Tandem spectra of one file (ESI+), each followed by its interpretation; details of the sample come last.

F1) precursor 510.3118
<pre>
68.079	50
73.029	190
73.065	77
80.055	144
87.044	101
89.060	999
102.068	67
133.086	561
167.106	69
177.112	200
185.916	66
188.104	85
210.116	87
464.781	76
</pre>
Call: Fragments with one fitting formula: 133.086 C6H13O3+, 89.060 C4H9O2+, 87.044 C4H7O2+, 73.065 C4H9O+, 73.029 C3H5O2+. It comes off at 238 s.

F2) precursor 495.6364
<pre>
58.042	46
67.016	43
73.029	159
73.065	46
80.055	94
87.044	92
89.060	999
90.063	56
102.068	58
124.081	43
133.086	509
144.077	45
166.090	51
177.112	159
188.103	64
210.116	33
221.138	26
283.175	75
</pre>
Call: Fragments with one fitting formula: 133.086 C6H13O3+, 89.060 C4H9O2+, 87.044 C4H7O2+, 73.029 C3H5O2+. It comes off at 236 s.

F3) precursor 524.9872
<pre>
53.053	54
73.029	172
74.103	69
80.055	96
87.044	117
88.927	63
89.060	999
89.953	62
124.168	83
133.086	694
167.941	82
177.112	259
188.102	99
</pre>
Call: Fragments with one fitting formula: 133.086 C6H13O3+, 89.060 C4H9O2+, 87.044 C4H7O2+, 73.029 C3H5O2+. It comes off at 240 s.

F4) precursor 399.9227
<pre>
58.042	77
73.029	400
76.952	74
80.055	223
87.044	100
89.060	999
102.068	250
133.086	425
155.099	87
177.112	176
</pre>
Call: Fragments with one fitting formula: 133.086 C6H13O3+, 89.060 C4H9O2+, 87.044 C4H7O2+, 73.029 C3H5O2+. It comes off at 227 s.

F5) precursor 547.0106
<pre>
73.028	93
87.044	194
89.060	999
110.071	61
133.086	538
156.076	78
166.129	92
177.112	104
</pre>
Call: Fragments with one fitting formula: 156.076 C6H10N3O2+, 133.086 C6H13O3+, 110.071 C5H8N3+, 89.060 C4H9O2+, 87.044 C4H7O2+, 73.028 C3H5O2+. Candidate ion formulas, none certain: C13H17N4O16P2+ (92% of fragment height). It comes off at 243 s.

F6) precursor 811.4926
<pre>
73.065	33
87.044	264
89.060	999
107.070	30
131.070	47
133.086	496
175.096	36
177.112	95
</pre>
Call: Ion formula probably C36H75O19+. Likely class: Organooxygen compounds. Estimated probability 0.73. It comes off at 216 s.
Peaks: 87.044 C4H7O2+; 89.060 C4H9O2+; 131.070 C6H11O3+; 133.086 C6H13O3+; 177.112 C8H17O4+

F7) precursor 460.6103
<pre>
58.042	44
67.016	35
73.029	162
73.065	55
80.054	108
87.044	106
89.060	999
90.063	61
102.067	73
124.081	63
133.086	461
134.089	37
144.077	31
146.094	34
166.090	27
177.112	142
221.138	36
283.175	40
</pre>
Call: Fragments with one fitting formula: 133.086 C6H13O3+, 89.060 C4H9O2+, 87.044 C4H7O2+, 73.065 C4H9O+, 73.029 C3H5O2+. It comes off at 233 s.

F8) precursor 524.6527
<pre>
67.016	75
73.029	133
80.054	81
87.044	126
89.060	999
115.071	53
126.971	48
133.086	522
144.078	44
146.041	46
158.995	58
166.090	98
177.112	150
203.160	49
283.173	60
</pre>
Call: Fragments with one fitting formula: 133.086 C6H13O3+, 89.060 C4H9O2+, 87.044 C4H7O2+, 73.029 C3H5O2+. It comes off at 239 s.

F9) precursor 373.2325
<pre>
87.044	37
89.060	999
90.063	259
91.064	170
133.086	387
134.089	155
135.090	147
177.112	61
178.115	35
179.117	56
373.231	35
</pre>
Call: Fragments with one fitting formula: 133.086 C6H13O3+, 89.060 C4H9O2+. Candidate ion formulas, none certain: C18H33N2O6+ (52% of fragment height). It comes off at 153 s.

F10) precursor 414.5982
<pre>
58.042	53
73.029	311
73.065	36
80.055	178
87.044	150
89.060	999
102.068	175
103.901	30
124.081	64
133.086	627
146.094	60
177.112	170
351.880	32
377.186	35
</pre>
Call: Fragments with one fitting formula: 133.086 C6H13O3+, 89.060 C4H9O2+, 87.044 C4H7O2+, 73.029 C3H5O2+. It comes off at 229 s.

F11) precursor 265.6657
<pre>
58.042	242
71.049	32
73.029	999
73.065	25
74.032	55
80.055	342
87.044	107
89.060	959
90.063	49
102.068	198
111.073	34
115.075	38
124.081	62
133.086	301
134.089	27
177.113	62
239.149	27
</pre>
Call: Unassigned. It comes off at 205 s.

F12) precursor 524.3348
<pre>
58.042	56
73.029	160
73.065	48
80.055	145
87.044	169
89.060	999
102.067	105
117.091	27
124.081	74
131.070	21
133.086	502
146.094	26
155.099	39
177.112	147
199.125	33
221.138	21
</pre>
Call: Candidate ion formulas, none certain: C25H51NO8P+ (87% of fragment height). The first would be C25H50NO8P as [M+H]+. If C25H51NO8P+: peaks explained: 177.112 C8H17O4+, 133.086 C6H13O3+, 89.060 C4H9O2+, 87.044 C4H7O2+, 73.065 C4H9O+, 73.029 C3H5O2+. It comes off at 216 s.

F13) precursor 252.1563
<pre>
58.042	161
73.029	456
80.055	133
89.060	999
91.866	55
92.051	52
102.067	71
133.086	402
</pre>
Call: Fragments with one fitting formula: 133.086 C6H13O3+, 89.060 C4H9O2+, 73.029 C3H5O2+. It comes off at 179 s.

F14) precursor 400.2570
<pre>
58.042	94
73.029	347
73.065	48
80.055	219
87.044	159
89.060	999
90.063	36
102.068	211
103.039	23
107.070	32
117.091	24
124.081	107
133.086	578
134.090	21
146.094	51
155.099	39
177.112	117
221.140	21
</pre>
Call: Fragments with one fitting formula: 133.086 C6H13O3+, 89.060 C4H9O2+, 87.044 C4H7O2+, 73.029 C3H5O2+. It comes off at 225 s.

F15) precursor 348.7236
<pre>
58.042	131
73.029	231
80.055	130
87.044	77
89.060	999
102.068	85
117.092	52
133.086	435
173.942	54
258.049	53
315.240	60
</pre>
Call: Fragments with one fitting formula: 89.060 C4H9O2+, 87.044 C4H7O2+, 73.029 C3H5O2+. It comes off at 220 s.

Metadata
Source given for the study: environmental samples
Instrument: Q Exactive
Study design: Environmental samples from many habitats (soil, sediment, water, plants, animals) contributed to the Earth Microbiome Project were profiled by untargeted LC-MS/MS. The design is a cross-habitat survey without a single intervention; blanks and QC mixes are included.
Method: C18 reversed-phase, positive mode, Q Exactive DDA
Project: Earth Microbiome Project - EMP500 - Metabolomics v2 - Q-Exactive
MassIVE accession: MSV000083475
